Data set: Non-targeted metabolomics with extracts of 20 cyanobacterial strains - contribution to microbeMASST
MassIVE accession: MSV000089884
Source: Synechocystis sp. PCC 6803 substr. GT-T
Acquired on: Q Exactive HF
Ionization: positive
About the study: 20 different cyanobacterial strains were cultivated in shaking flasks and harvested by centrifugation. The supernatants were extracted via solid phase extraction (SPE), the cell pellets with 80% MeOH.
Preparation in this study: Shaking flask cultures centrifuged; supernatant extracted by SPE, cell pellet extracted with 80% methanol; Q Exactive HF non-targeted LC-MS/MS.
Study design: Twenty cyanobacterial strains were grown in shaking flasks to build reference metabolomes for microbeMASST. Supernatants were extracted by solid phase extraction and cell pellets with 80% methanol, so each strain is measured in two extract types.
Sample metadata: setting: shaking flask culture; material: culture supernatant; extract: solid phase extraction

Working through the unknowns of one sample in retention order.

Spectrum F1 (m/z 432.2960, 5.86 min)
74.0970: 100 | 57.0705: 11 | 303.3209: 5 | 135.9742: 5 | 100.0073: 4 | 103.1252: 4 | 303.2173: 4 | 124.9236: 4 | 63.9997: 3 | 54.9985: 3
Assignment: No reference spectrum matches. Tentative formulas, best first: C22H42NO7+ 0.58. Assuming C22H42NO7+: peaks explained: 74.0970 C4H12N+, 57.0705 C4H9+.

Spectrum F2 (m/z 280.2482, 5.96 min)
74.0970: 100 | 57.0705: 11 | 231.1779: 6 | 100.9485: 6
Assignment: Best ion formula, uncertain: C14H34NO4+.
Fragment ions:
  74.0970 C4H12N+
  57.0705 C4H9+

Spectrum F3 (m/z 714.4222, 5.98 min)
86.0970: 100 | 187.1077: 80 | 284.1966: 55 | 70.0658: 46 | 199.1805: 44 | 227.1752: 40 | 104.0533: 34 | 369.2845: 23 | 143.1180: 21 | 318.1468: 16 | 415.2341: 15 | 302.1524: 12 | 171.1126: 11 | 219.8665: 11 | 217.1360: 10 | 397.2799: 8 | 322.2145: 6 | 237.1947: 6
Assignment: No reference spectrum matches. No formula scored well. By mass alone: 143.1180 C7H15N2O+, 86.0970 C5H12N+, 70.0658 C4H8N+.

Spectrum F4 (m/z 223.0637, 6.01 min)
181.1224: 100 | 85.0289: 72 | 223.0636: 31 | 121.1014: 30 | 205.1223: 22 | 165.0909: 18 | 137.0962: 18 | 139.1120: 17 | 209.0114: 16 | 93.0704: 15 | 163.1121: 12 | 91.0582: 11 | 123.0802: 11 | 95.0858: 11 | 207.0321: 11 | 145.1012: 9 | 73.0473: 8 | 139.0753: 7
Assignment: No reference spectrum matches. No formula scored well. By mass alone: 95.0858 C7H11+, 93.0704 C7H9+, 85.0289 C4H5O2+.

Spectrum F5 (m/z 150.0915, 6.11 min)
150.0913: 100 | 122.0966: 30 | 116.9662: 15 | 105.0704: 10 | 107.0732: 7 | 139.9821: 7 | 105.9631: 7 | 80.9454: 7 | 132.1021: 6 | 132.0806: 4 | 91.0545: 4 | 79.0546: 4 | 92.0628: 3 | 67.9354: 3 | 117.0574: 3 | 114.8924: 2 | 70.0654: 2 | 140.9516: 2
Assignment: Ion C9H12NO+, likely [M+H]+ of C9H11NO; structure open.
Fragment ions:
  150.0913 C9H12NO+ (precursor)
  132.0806 C9H10N+ (H2O lost)
  122.0966 C8H12N+ (CO lost)
  107.0732 C7H9N+•
  105.0704 C8H9+ (CH3NO lost)
  92.0628 C7H8+•
  91.0545 C7H7+ (C2H5NO lost)
  79.0546 C6H7+ (C3H5NO lost)
  70.0654 C4H8N+ (C5H4O lost)

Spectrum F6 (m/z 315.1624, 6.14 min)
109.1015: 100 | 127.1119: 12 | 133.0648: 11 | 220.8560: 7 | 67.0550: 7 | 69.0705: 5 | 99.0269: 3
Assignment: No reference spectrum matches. Tentative formulas, best first: C16H27O4S+ 0.90. Assuming C16H27O4S+: main product ions: 133.0648 C9H9O+, 127.1119 C8H15O+, 109.1015 C8H13+, 69.0705 C5H9+, 67.0550 C5H7+.

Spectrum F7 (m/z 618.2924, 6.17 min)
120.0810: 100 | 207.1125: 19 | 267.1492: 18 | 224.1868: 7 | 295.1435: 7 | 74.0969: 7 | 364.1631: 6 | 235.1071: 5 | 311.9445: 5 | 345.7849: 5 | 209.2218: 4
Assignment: Best ion formula, uncertain: C33H40N5O7+.
Fragment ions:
  364.1631 C16H22N5O5+
  267.1492 C17H19N2O+
  224.1868 C11H22N5+
  207.1125 C11H15N2O2+
  120.0810 C8H10N+
  74.0969 C4H12N+

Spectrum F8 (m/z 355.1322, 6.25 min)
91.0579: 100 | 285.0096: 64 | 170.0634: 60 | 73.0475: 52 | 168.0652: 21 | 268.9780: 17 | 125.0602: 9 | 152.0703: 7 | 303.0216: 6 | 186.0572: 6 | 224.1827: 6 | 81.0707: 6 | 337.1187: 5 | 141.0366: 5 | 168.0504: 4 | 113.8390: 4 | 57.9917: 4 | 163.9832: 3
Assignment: Reads as siloxane background ion.
